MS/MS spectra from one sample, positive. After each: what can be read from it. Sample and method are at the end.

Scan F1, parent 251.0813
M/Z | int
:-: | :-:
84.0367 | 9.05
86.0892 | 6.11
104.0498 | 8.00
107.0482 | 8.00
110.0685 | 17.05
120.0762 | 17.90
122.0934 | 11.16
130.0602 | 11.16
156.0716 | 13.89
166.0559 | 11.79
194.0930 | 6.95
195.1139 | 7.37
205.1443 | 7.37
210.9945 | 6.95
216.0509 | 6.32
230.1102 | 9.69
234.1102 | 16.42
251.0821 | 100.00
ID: Ion formula C10H16N2NaO2S+; adduct and structure open. Another ion of the same compound would help confirm this. Elutes at 1.9 min.

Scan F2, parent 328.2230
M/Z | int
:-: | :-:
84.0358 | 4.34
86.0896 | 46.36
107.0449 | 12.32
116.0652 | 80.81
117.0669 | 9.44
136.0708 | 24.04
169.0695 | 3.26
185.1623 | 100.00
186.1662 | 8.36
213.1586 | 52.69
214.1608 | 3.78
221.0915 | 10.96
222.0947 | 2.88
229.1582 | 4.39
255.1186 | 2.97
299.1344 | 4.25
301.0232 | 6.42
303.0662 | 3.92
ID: Ion formula C16H30N3O4+; adduct and structure open. This scan alone may not settle the call. Elutes at 1.9 min.

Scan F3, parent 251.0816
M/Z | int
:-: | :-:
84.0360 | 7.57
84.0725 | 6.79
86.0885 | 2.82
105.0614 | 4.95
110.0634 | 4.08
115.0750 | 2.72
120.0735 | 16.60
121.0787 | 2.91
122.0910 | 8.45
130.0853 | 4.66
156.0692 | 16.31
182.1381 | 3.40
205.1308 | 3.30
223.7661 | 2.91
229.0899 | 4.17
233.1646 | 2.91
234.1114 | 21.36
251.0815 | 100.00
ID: Ion formula C10H16N2NaO2S+; adduct and structure open. Another ion of the same compound would help confirm this. Elutes at 1.9 min.

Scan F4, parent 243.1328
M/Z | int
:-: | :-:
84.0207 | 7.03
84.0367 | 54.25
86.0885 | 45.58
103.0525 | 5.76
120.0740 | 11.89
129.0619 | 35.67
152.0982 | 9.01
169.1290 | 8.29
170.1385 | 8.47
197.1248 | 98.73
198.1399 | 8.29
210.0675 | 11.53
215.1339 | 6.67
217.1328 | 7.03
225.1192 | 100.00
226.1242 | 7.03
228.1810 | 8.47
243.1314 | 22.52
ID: Ion formula C11H19N2O4+; adduct and structure open. This scan alone may not settle the call. Elutes at 1.9 min.

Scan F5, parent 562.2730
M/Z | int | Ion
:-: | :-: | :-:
86.0910 | 21.89 | 
116.0627 | 16.06 | C9H8+•
134.0365 | 30.20 | C8H6O2+•
173.1257 | 54.59 | 
187.1042 | 19.38 | 
187.1413 | 20.78 | 
197.1250 | 20.78 | C5H17N4O4+
213.1201 | 63.96 | C5H17N4O5+
214.0342 | 25.76 | 
215.0991 | 18.84 | C4H15N4O6+
215.1360 | 29.64 | 
249.0772 | 51.51 | C14H9N4O+
296.1981 | 52.10 | 
348.1405 | 95.85 | C13H22N3O8+
429.2343 | 60.64 | 
449.1895 | 24.66 | 
544.2837 | 16.89 | 
562.2728 | 100.00 | precursor
ID: C23H40N5O11+; most likely C23H39N5O11 as [M+H]+. No structure assigned. This scan alone may not settle the call. Confidence 0.79. Elutes at 1.8 min.

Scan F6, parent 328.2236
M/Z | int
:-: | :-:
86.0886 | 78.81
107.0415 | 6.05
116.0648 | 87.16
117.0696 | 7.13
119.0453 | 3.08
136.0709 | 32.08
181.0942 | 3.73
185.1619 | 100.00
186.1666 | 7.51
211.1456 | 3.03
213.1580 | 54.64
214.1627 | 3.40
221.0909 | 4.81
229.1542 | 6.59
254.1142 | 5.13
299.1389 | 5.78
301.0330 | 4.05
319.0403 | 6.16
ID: Ion formula C16H30N3O4+; adduct and structure open. This scan alone may not settle the call. Elutes at 1.9 min.

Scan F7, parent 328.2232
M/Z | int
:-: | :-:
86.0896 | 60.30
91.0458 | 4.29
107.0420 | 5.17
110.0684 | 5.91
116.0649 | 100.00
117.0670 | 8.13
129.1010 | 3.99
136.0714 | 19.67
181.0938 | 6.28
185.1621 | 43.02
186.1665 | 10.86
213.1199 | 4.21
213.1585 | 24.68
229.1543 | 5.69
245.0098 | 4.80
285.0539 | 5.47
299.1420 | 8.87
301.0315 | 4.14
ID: Ion formula C16H30N3O4+; adduct and structure open. This scan alone may not settle the call. Much of the strong signal is not assigned to this ion. Elutes at 1.9 min.

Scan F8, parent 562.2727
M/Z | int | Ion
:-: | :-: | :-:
86.0888 | 30.44 | 
153.0152 | 33.18 | C5H3N3O3+•
173.1239 | 54.54 | 
174.1267 | 30.44 | C12H16N+
187.1408 | 54.54 | 
189.0472 | 25.46 | 
197.1247 | 32.28 | C5H17N4O4+
213.1196 | 49.54 | C5H17N4O5+
215.1308 | 54.10 | C14H17NO+•
245.1113 | 22.73 | C10H17N2O5+
249.0679 | 54.98 | 
296.1978 | 71.39 | 
297.0497 | 25.00 | C15H9N2O5+
321.0812 | 24.10 | C12H17O10+
348.1436 | 100.00 | 
429.2529 | 28.64 | 
449.1736 | 45.46 | C18H29N2O11+
562.2703 | 93.16 | precursor
ID: C23H40N5O11+; most likely C23H39N5O11 as [M+H]+. No structure assigned. Likely class: Carboxylic acids and derivatives. This scan alone may not settle the call. Confidence 0.91. Elutes at 1.9 min.

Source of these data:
Species named by the depositors: Homo sapiens
MS platform: maXis
Study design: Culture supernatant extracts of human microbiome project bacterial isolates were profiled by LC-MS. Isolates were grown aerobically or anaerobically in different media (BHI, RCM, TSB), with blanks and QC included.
Setting: aerobic
Strain: Lactobacillus gasseri 224-1
Medium: tryptic soy broth
Material: culture supernatant
Extract: SPE, 100% methanol elution
Method: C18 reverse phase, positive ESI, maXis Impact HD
Study: HMP cultures full set
